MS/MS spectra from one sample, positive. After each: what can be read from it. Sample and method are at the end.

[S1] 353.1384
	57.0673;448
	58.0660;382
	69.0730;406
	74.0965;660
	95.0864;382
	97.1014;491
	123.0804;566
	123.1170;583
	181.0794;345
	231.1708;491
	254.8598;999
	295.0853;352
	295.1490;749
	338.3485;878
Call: Fragments with one fitting formula: 123.1170 C9H15+, 123.0804 C8H11O+, 97.1014 C7H13+, 74.0965 C4H12N+, 58.0660 C3H8N+. Retention 1681 s.

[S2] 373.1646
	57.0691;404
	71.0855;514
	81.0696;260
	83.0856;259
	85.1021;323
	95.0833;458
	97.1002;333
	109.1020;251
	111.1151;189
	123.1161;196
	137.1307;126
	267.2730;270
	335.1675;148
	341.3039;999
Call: Fragments with one fitting formula: 123.1161 C9H15+, 97.1002 C7H13+, 83.0856 C6H11+, 81.0696 C6H9+, 71.0855 C5H11+, 57.0691 C4H9+. Retention 1683 s.

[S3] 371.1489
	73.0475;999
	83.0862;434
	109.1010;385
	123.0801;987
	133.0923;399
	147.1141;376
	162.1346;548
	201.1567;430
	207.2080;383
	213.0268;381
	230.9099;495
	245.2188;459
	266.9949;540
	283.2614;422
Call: Fragments with one fitting formula: 109.1010 C8H13+, 83.0862 C6H11+. Retention 1686 s.

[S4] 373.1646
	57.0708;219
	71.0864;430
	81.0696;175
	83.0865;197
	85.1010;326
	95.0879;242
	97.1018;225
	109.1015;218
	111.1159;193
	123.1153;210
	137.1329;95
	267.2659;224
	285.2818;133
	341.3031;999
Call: Best ion formula, uncertain: C19H26NaO6+. The call may need more than this one scan. Retention 1687 s.

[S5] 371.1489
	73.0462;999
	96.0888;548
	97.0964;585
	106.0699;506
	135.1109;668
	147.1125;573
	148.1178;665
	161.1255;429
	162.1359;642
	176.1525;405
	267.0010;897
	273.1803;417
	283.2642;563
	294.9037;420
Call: Fragments with one fitting formula: 147.1125 C6H15N2O2+. Retention 1689 s.

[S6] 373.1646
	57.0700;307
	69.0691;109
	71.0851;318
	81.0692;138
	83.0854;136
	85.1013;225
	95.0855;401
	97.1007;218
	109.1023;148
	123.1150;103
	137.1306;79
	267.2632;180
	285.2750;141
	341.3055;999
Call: Fragments with one fitting formula: 97.1007 C7H13+, 95.0855 C7H11+, 85.1013 C6H13+, 83.0854 C6H11+, 81.0692 C6H9+, 71.0851 C5H11+, 69.0691 C5H9+, 57.0700 C4H9+. Retention 1690 s.

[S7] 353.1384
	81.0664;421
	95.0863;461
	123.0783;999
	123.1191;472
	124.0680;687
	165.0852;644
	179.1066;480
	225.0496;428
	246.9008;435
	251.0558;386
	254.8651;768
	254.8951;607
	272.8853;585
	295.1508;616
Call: Fragments with one fitting formula: 95.0863 C7H11+. Retention 1691 s.

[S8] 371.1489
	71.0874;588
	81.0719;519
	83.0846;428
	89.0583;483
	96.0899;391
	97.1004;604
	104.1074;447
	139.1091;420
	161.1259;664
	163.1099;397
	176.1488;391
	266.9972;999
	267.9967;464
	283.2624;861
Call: Fragments with one fitting formula: 104.1074 C5H14NO+, 97.1004 C7H13+, 83.0846 C6H11+. Retention 1693 s.

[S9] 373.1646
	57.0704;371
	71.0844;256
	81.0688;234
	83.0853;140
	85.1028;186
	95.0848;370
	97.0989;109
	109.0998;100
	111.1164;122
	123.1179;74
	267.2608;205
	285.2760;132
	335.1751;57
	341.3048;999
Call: Fragments with one fitting formula: 111.1164 C8H15+, 95.0848 C7H11+, 83.0853 C6H11+, 71.0844 C5H11+, 57.0704 C4H9+. Retention 1694 s.

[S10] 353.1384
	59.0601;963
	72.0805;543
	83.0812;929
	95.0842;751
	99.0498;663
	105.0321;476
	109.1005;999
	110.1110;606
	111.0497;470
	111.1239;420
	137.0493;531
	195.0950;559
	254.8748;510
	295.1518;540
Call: Best ion formula, uncertain: C21H21O5+. Some main peaks are unassigned, so the spectrum may be mixed. Retention 1695 s.

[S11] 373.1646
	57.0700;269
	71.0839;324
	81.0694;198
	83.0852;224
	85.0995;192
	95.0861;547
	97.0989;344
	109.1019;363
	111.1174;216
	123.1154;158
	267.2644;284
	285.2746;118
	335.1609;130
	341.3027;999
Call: Fragments with one fitting formula: 111.1174 C8H15+, 95.0861 C7H11+, 83.0852 C6H11+, 81.0694 C6H9+, 57.0700 C4H9+. Retention 1697 s.

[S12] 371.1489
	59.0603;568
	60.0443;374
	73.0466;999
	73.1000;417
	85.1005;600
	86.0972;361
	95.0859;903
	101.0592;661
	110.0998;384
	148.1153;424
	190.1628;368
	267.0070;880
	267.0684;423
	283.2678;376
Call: Fragments with one fitting formula: 95.0859 C7H11+, 86.0972 C5H12N+, 85.1005 C6H13+, 73.1000 C5H13+, 60.0443 C2H6NO+, 59.0603 C2H7N2+. Retention 1700 s.

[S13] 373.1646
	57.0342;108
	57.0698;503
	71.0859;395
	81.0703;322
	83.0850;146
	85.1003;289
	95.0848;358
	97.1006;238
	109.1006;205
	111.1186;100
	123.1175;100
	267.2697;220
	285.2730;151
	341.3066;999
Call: Fragments with one fitting formula: 109.1006 C8H13+, 97.1006 C7H13+, 95.0848 C7H11+, 85.1003 C6H13+, 83.0850 C6H11+, 81.0703 C6H9+, 71.0859 C5H11+, 57.0698 C4H9+, 57.0342 C3H5O+. Retention 1701 s.

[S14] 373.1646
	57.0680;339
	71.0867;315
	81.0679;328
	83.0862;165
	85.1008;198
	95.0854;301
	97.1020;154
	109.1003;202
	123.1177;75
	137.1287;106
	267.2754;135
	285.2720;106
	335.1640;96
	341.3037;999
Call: Fragments with one fitting formula: 109.1003 C8H13+, 95.0854 C7H11+, 85.1008 C6H13+, 83.0862 C6H11+. Retention 1704 s.

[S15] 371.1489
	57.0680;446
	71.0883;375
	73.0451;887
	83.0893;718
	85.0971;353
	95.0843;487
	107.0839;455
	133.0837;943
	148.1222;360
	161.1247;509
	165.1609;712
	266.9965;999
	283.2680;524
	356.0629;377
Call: No confident match or formula. Retention 1707 s.

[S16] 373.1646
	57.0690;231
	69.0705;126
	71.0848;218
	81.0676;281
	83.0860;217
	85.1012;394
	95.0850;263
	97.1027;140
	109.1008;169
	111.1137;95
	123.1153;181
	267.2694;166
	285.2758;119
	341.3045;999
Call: Fragments with one fitting formula: 109.1008 C8H13+, 95.0850 C7H11+, 85.1012 C6H13+, 83.0860 C6H11+, 71.0848 C5H11+, 69.0705 C5H9+, 57.0690 C4H9+. Retention 1708 s.

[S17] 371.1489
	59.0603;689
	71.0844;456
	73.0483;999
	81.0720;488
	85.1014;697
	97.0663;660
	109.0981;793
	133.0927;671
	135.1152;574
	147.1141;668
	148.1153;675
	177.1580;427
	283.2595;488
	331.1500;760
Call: Fragments with one fitting formula: 85.1014 C6H13+, 71.0844 C5H11+, 59.0603 C2H7N2+. Retention 1714 s.

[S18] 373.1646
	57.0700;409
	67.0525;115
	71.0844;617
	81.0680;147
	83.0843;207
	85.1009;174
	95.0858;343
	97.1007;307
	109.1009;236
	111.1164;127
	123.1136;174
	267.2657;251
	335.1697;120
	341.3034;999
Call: Fragments with one fitting formula: 111.1164 C8H15+, 109.1009 C8H13+, 97.1007 C7H13+, 95.0858 C7H11+, 85.1009 C6H13+, 83.0843 C6H11+, 71.0844 C5H11+, 57.0700 C4H9+. Retention 1715 s.

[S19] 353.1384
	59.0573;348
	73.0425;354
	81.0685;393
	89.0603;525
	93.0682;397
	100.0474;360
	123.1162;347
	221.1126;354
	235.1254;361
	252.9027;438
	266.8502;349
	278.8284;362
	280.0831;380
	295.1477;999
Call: Fragments with one fitting formula: 123.1162 C9H15+, 89.0603 C4H9O2+. Retention 1716 s.

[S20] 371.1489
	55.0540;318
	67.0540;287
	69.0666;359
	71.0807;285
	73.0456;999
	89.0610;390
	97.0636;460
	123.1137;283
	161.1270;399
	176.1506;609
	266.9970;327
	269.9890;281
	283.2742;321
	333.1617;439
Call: Fragments with one fitting formula: 67.0540 C5H7+, 55.0540 C4H7+. Retention 1717 s.

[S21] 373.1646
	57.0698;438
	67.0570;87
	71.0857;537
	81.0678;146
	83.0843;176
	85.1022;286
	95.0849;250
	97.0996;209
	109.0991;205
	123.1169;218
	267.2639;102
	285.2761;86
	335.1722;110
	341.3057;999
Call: Fragments with one fitting formula: 123.1169 C9H15+, 95.0849 C7H11+, 83.0843 C6H11+, 71.0857 C5H11+, 57.0698 C4H9+. Retention 1718 s.

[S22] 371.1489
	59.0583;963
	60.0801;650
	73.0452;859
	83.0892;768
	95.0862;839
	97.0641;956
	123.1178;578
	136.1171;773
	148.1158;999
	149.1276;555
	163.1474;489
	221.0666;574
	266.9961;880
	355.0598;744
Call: Fragments with one fitting formula: 163.1474 C12H19+, 149.1276 C6H17N2O2+, 95.0862 C7H11+, 60.0801 C3H10N+. Retention 1721 s.

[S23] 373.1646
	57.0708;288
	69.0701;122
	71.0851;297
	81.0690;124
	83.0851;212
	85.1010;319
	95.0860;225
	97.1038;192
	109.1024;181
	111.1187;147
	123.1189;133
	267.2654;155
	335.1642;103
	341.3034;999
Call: Fragments with one fitting formula: 95.0860 C7H11+, 85.1010 C6H13+, 83.0851 C6H11+, 81.0690 C6H9+, 71.0851 C5H11+, 69.0701 C5H9+. Retention 1722 s.

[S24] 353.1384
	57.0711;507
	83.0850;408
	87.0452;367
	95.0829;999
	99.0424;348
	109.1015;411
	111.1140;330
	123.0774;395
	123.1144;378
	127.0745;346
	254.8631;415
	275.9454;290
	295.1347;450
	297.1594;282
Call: Fragments with one fitting formula: 109.1015 C8H13+, 83.0850 C6H11+. Retention 1723 s.

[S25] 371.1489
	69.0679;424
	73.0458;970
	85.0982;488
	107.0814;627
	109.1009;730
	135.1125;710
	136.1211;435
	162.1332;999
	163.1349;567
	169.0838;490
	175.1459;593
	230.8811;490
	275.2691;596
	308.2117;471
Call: Fragments with one fitting formula: 135.1125 C5H15N2O2+, 109.1009 C8H13+. Retention 1724 s.

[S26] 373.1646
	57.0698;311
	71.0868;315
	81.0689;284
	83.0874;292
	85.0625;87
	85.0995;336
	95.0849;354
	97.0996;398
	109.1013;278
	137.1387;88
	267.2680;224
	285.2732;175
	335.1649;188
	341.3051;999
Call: Fragments with one fitting formula: 109.1013 C8H13+, 95.0849 C7H11+, 81.0689 C6H9+, 57.0698 C4H9+. Retention 1725 s.

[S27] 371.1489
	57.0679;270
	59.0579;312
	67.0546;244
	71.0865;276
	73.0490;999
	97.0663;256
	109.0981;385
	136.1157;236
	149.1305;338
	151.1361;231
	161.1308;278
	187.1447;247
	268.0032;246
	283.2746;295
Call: Fragments with one fitting formula: 67.0546 C5H7+. Retention 1728 s.

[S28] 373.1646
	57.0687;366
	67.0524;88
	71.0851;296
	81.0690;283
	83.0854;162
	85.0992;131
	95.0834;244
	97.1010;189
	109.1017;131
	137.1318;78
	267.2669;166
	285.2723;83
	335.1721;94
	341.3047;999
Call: Fragments with one fitting formula: 137.1318 C10H17+, 109.1017 C8H13+, 97.1010 C7H13+, 83.0854 C6H11+, 81.0690 C6H9+, 71.0851 C5H11+, 57.0687 C4H9+. Retention 1729 s.

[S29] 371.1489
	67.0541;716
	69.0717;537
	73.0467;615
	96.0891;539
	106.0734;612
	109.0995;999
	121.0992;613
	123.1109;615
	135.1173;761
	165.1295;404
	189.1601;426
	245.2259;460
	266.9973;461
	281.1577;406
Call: Fragments with one fitting formula: 135.1173 C10H15+, 67.0541 C5H7+. Retention 1731 s.

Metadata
Sample origin: Homo sapiens
Acquired on: 6520 Quadrupole Time-of-Flight LC/MS
Preparation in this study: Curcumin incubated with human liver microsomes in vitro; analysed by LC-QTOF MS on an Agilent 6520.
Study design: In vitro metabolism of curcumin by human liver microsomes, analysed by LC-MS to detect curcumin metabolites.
Setting: in vitro incubation
Material: human liver microsomes
Treatment: curcumin
Data set: curcumin metabolite by human liver microsomes in vitro
